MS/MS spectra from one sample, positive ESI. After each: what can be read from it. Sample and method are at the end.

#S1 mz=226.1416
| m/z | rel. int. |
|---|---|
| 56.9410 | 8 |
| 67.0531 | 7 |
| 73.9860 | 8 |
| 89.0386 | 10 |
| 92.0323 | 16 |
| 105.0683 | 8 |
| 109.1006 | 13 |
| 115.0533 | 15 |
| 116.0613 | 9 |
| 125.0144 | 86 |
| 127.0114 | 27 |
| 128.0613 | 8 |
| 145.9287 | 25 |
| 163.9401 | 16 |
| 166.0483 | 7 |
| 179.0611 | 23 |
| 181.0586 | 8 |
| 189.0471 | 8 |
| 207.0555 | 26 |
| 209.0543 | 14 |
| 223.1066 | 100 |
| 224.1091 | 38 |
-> Tentative composition C12H20NO3+. A better scan would help confirm this. Some main peaks are unassigned, so the spectrum may be mixed. Retention time: 4.3 min.

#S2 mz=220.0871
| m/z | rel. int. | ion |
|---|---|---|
| 67.0530 | 3 |  |
| 89.0380 | 8 | C7H5+ (C6H10ClN lost) |
| 90.0458 | 4 |  |
| 98.9990 | 4 |  |
| 102.0455 | 3 |  |
| 115.0533 | 12 | C9H7+ (C4H8ClN lost) |
| 116.0608 | 7 |  |
| 125.0146 | 100 | C7H6Cl+ (C6H9N lost) |
| 128.0616 | 7 |  |
| 129.0690 | 5 | C10H9+ (C3H6ClN lost) |
| 141.0091 | 2 |  |
| 151.0305 | 3 |  |
| 152.0617 | 6 |  |
| 153.0691 | 6 |  |
| 154.0777 | 2 |  |
| 163.0308 | 9 | C10H8Cl+ (C3H7N lost) |
| 165.0094 | 5 |  |
| 179.0616 | 37 | C11H12Cl+ (C2H3N lost) |
| 189.0462 | 8 | C12H10Cl+ (CH5N lost) |
| 206.0729 | 4 | C12H13ClN+ (CH2 lost) |
| 207.0560 | 48 |  |
| 220.0884 | 6 | precursor |
-> [M+H-H2O]+ of C13H16ClNO; best candidate, uncertain: Ketamine, CNC1(c2ccccc2Cl)CCCCC1=O. Confidence 0.69. Retention time: 4.0 min.
Chance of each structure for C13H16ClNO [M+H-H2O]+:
  Ketamine, CNC1(c2ccccc2Cl)CCCCC1=O: 0.69
  1-(2-chlorophenyl)-2-methyliminocyclohexan-1-ol, CN=C1CCCCC1(O)c1ccccc1Cl: 0.04
  something else: 0.27

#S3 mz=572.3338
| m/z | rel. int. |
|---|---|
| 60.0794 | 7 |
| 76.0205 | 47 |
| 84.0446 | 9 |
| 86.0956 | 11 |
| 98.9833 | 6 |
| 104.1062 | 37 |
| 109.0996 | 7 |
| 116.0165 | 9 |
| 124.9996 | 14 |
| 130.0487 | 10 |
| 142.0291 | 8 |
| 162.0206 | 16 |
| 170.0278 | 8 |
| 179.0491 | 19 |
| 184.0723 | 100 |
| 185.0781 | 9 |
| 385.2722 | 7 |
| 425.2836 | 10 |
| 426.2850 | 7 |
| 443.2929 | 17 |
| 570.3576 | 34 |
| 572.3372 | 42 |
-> Mass differences fit C5H7NO3 to 443.2929. Fragments with one fitting formula: 130.0487 C5H8NO3+, 104.1062 C5H14NO+, 86.0956 C5H12N+, 84.0446 C4H6NO+, 60.0794 C3H10N+. No formula scored well. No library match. Retention time: 8.8 min.

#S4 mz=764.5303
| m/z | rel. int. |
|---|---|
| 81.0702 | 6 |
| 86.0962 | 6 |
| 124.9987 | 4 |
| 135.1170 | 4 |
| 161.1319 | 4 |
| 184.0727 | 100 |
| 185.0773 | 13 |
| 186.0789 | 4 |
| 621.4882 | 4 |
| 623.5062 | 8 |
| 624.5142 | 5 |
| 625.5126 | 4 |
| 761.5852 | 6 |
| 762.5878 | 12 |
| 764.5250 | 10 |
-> Fragments with one fitting formula: 86.0962 C5H12N+, 81.0702 C6H9+. No formula scored well. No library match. Retention time: 12.3 min.

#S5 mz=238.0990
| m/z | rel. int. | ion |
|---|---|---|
| 67.0533 | 5 | C5H7+ (C8H10ClNO lost) |
| 77.0371 | 6 |  |
| 89.0375 | 11 | C7H5+ (C6H12ClNO lost) |
| 98.9989 | 6 | C5H4Cl+ (C8H13NO lost) |
| 115.0527 | 11 | C9H7+ (C4H10ClNO lost) |
| 116.0612 | 7 |  |
| 125.0147 | 100 | C7H6Cl+ (C6H11NO lost) |
| 126.0183 | 8 |  |
| 127.0117 | 41 |  |
| 128.0618 | 13 | C10H8+• |
| 129.0699 | 9 | C10H9+ (C3H8ClNO lost) |
| 152.0252 | 5 | C8H7ClN+ (C5H10O lost) |
| 152.0597 | 4 |  |
| 155.0615 | 4 |  |
| 163.0298 | 8 | C10H8Cl+ (C3H9NO lost) |
| 179.0627 | 26 |  |
| 181.0576 | 11 |  |
| 207.0569 | 28 | C12H12ClO+ (CH5N lost) |
| 209.0537 | 13 |  |
| 220.0882 | 19 | C13H15ClN+ (H2O lost) |
| 222.0862 | 6 |  |
| 238.0987 | 17 | precursor |
-> Likely Ketamine, CNC1(c2ccccc2Cl)CCCCC1=O or a close isomer (C13H16ClNO, [M+H]+). Confidence 0.87. Retention time: 11.3 min.
Chance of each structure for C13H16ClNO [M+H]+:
  Ketamine, CNC1(c2ccccc2Cl)CCCCC1=O: 0.33
  1-(2-chlorophenyl)-2-methyliminocyclohexan-1-ol, CN=C1CCCCC1(O)c1ccccc1Cl: 0.16
  2-(2-chlorophenyl)-3-(methylamino)cyclohexan-1-one, CNC1CCCC(=O)C1c1ccccc1Cl: 0.04
  something else: 0.47

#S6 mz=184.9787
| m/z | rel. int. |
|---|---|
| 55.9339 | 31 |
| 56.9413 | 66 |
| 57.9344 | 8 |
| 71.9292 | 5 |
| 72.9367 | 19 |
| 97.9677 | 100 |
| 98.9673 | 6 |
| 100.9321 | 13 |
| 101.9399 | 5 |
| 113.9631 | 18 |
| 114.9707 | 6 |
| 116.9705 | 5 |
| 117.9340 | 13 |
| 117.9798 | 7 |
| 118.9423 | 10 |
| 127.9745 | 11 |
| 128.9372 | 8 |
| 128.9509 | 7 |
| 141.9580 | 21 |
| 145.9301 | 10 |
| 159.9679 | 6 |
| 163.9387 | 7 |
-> Likely inorganic or metal-containing ion. Confidence 0.80. Retention time: 0.3 min.

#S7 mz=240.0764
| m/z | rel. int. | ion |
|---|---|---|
| 115.0536 | 19 | C9H7+ (C3H8ClNO2 lost) |
| 125.0147 | 100 | C7H6Cl+ (C5H9NO2 lost) |
| 127.0117 | 40 |  |
| 128.0611 | 28 | C10H8+• |
| 138.9935 | 31 | C7H4ClO+ (C5H11NO lost) |
| 141.0687 | 47 | C11H9+ (CH6ClNO2 lost) |
| 141.9594 | 15 |  |
| 142.0773 | 29 | C11H10+• |
| 163.0312 | 57 |  |
| 170.0727 | 16 | C9H13ClN+ (C3H2O2 lost) |
| 177.0449 | 47 | C11H10Cl+ (CH5NO2 lost) |
| 179.0255 | 15 | C10H8ClO+ (C2H7NO lost) |
| 179.0454 | 17 |  |
| 179.0611 | 21 | C11H12Cl+ (CH3NO2 lost) |
| 181.0421 | 19 |  |
| 195.0572 | 20 | C11H12ClO+ (CH3NO lost) |
| 204.0561 | 21 | C12H11ClN+ (2 H2O lost) |
| 205.0416 | 80 | C12H10ClO+ (H2O + NH3 lost) |
| 207.0531 | 16 |  |
| 220.0892 | 13 |  |
| 223.0512 | 14 | C12H12ClO2+ (NH3 lost) |
| 238.0998 | 12 |  |
-> [M+H]+ of C12H14ClNO2; best candidate, uncertain: Hydroxynorketamine, NC1(c2ccccc2Cl)CCCC(O)C1=O. Class: Benzene and substituted derivatives. Confidence 0.51. Retention time: 1.7 min.
Chance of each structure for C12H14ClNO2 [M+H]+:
  Hydroxynorketamine, NC1(c2ccccc2Cl)CCCC(O)C1=O: 0.51
  something else: 0.49

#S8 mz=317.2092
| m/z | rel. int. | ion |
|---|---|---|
| 67.0536 | 3 |  |
| 77.0376 | 16 | C6H5+ |
| 81.0679 | 4 |  |
| 85.0631 | 4 |  |
| 95.0841 | 5 | C7H11+ |
| 105.0327 | 66 | C7H5O+ |
| 105.0682 | 3 |  |
| 106.0370 | 7 |  |
| 107.0851 | 4 | C8H11+ |
| 109.1001 | 5 | C8H13+ |
| 113.0959 | 7 | C7H13O+ |
| 131.0839 | 3 |  |
| 137.0964 | 9 |  |
| 149.0590 | 100 | C9H9O2+ (C11H20O lost) |
| 150.0616 | 11 |  |
| 159.1167 | 6 | C12H15+ (C8H14O3 lost) |
| 191.1410 | 5 | C13H19O+ (C7H10O2 lost) |
| 257.1901 | 7 | C18H25O+ (C2H4O2 lost) |
| 281.1910 | 5 |  |
| 299.1988 | 8 | C20H27O2+ (H2O lost) |
| 315.1967 | 3 |  |
| 317.2095 | 4 | precursor |
-> Tentative composition C20H29O3+. The call may need more than this one scan. Confidence 0.58. Retention time: 8.0 min.

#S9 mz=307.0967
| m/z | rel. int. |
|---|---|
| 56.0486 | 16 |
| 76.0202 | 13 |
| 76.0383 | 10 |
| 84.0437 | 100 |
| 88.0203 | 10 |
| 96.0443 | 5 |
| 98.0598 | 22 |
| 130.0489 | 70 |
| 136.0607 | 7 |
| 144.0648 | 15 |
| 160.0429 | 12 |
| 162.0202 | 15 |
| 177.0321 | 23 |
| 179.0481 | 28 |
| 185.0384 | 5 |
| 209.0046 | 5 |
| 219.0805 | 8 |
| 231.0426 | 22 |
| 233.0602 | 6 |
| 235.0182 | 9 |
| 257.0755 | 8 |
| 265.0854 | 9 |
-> Fragments with one fitting formula: 144.0648 C6H10NO3+, 130.0489 C5H8NO3+, 98.0598 C5H8NO+, 84.0437 C4H6NO+, 76.0383 C2H6NO2+, 56.0486 C3H6N+. No formula scored well. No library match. Retention time: 1.8 min.

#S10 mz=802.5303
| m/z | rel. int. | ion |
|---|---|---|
| 86.0954 | 7 | C5H12N+ |
| 146.9809 | 17 | C2H5NaO4P+ |
| 184.0728 | 100 |  |
| 185.0777 | 4 |  |
| 311.2593 | 2 |  |
| 619.4687 | 5 |  |
| 802.5374 | 11 | precursor |
-> Tentative composition C44H78NNaO8P+. Class: Glycerophospholipids. Confidence 0.87. Retention time: 11.9 min.

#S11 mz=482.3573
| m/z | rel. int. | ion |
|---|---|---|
| 44.0488 | 12 | C2H6N+ |
| 55.0541 | 6 | C4H7+ |
| 60.0800 | 12 | C3H10N+ |
| 62.0596 | 12 | C2H8NO+ |
| 69.0684 | 6 |  |
| 86.0955 | 35 | C5H12N+ |
| 95.0841 | 4 | C7H11+ |
| 98.9832 | 8 | H4O4P+ |
| 104.1064 | 100 | C5H14NO+ |
| 124.9993 | 37 | C2H6O4P+ |
| 166.0618 | 12 | C5H13NO3P+ |
| 184.0724 | 32 | C5H15NO4P+ |
| 185.0765 | 6 |  |
| 216.0627 | 9 | C5H15NO6P+ |
| 308.2947 | 6 |  |
| 339.2893 | 45 | C21H39O3+ (C3H14NO3P lost) |
| 340.2915 | 18 |  |
| 341.2977 | 7 |  |
| 462.2979 | 7 |  |
| 480.3107 | 17 |  |
| 480.3402 | 8 |  |
| 482.3595 | 73 | precursor |
-> Likely the lipid LPC O-16:0 (C24H52NO6P, [M+H]+). Confidence 0.71. Retention time: 8.9 min.

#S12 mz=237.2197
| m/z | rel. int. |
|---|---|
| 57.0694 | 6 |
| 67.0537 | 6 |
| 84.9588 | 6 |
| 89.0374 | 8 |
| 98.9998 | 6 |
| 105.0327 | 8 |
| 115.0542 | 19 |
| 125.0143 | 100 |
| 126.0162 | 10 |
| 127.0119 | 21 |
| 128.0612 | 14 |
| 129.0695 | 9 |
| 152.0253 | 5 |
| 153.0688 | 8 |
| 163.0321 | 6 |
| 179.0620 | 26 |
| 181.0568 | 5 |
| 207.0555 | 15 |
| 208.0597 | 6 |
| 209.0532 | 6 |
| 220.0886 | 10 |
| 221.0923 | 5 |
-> Tentative composition C16H29O+. Another ion of the same compound would help confirm this. Some main peaks are unassigned, so the spectrum may be mixed. Retention time: 9.9 min.

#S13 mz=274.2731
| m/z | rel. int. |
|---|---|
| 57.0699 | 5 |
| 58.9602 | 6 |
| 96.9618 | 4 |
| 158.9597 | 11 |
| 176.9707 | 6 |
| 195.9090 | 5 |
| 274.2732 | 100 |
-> Tentative composition C16H36NO2+. Retention time: 6.7 min.

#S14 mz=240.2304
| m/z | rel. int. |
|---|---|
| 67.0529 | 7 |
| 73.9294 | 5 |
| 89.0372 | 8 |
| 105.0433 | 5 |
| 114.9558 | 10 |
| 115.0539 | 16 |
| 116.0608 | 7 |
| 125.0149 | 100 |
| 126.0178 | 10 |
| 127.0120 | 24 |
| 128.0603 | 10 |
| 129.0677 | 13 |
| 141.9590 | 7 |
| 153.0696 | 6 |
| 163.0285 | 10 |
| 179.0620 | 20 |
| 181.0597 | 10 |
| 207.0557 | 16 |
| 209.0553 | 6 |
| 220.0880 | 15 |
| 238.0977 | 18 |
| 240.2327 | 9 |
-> No formula scored well. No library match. Retention time: 6.9 min.

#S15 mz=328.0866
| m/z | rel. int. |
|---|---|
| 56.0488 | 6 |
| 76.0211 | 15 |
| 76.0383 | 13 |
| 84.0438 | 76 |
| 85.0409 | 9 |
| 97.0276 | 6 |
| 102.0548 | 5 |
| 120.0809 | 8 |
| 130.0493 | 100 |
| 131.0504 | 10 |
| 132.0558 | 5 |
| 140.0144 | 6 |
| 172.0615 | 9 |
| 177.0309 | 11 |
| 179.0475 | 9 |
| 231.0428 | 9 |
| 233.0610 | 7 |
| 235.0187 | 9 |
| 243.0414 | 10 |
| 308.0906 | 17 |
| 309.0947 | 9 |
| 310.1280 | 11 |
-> Fragments with one fitting formula: 130.0493 C5H8NO3+, 120.0809 C8H10N+, 102.0548 C4H8NO2+, 84.0438 C4H6NO+, 76.0383 C2H6NO2+, 56.0488 C3H6N+. No formula scored well. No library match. Retention time: 1.7 min.

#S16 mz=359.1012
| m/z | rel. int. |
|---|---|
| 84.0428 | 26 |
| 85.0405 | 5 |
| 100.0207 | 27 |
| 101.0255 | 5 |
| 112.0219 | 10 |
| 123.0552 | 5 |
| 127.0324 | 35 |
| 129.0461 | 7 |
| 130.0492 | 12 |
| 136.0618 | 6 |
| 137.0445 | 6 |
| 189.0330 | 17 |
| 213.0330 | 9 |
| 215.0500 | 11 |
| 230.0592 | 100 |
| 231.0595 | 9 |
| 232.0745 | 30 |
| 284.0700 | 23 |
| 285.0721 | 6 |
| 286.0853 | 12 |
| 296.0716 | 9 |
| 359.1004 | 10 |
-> Mass differences fit C2H5NO2 to 284.0700, C5H7NO3 to 230.0592. Fragments with one fitting formula: 130.0492 C5H8NO3+. Ranked ion formulas (unconfirmed): C11H24N2O7PS+ (score 0.14, explains 90%). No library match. Retention time: 1.4 min.

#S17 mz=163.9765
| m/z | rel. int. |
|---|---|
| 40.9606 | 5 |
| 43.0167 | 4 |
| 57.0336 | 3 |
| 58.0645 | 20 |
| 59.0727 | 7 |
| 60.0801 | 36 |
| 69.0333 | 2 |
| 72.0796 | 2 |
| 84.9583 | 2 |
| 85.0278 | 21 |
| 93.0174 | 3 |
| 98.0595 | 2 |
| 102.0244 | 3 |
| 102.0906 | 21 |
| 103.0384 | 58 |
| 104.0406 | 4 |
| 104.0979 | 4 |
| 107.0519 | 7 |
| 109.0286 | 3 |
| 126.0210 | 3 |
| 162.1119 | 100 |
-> No formula scored well. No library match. Retention time: 0.5 min.

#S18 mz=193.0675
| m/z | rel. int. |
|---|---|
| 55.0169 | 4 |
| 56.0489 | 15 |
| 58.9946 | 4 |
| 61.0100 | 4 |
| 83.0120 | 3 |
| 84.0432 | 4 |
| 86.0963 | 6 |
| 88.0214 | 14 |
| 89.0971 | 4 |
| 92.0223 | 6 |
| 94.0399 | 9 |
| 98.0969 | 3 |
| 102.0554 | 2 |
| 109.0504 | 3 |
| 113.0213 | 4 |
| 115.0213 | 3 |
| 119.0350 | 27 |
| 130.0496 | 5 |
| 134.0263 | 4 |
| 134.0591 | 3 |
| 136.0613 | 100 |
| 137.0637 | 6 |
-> Fragments with one fitting formula: 56.0489 C3H6N+. No formula scored well. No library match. Retention time: 1.1 min.

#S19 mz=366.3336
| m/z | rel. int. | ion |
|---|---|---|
| 55.0534 | 9 | C4H7+ |
| 67.0536 | 33 | C5H7+ |
| 69.0693 | 7 | C5H9+ |
| 79.0537 | 10 | C6H7+ |
| 81.0688 | 11 | C6H9+ |
| 91.0546 | 4 | C7H7+ |
| 93.0697 | 5 | C7H9+ |
| 95.0851 | 15 | C7H11+ |
| 109.1007 | 10 | C8H13+ |
| 123.1150 | 3 |  |
| 307.2619 | 37 | C20H35O2+ (C3H9N lost) |
| 308.2654 | 11 |  |
| 366.3357 | 100 | precursor |
-> A weak lead: FA 18:2 ester of choline, C23H44NO2, [M]+. Confidence 0.63. Retention time: 8.2 min.

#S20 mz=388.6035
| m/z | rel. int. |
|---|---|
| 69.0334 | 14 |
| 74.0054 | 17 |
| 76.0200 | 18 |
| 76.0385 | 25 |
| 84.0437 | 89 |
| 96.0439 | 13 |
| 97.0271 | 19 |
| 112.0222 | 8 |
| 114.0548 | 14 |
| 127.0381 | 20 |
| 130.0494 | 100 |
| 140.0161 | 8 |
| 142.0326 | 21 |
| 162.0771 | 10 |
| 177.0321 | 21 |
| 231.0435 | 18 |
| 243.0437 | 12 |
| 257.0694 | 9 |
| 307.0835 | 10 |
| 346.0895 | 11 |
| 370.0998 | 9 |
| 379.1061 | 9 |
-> Fragments with one fitting formula: 130.0494 C5H8NO3+, 114.0548 C5H8NO2+, 84.0437 C4H6NO+, 76.0385 C2H6NO2+, 69.0334 C4H5O+. No formula scored well. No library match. Retention time: 1.4 min.

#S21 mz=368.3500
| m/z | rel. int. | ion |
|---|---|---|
| 55.0534 | 13 | C4H7+ |
| 67.0532 | 4 | C5H7+ |
| 69.0687 | 8 | C5H9+ |
| 73.0281 | 4 | C3H5O2+ |
| 81.0691 | 6 | C6H9+ |
| 83.0848 | 9 | C6H11+ |
| 86.0958 | 2 | C5H12N+ |
| 93.0702 | 3 | C7H9+ |
| 95.0848 | 6 | C7H11+ |
| 99.0436 | 4 | C5H7O2+ |
| 183.9883 | 3 |  |
| 309.2770 | 40 | C20H37O2+ (C3H9N lost) |
| 310.2810 | 8 |  |
| 311.2847 | 6 |  |
| 365.1356 | 13 |  |
| 366.1393 | 16 |  |
| 368.3527 | 100 | precursor |
-> Tentative composition C23H46NO2+. Confidence 0.79. Retention time: 8.6 min.

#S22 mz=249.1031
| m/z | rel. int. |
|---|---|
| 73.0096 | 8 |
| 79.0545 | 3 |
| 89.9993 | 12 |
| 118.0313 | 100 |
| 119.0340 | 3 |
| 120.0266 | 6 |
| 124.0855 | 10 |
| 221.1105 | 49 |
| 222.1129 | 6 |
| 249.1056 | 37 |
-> Ranked ion formulas (unconfirmed): C13H17N2OS+ (score 0.70, explains 72%). Top candidate: [M+H]+ of C13H16N2OS. Under C13H17N2OS+: fragment formulas: 221.1105 C12H17N2S+, 118.0313 C4H8NOS+, 89.9993 C2H4NOS+, 73.0096 C3H5S+. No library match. Retention time: 7.1 min.

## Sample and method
Sample origin: Mus musculus
MS platform: impact II
Sample: material: liver; method: reversed-phase C18, positive mode, Impact II QTOF
Data set: Analysis of dietary 13C6 isotope tracing through untargeted metabolomics - Reversephasepositive part
Repository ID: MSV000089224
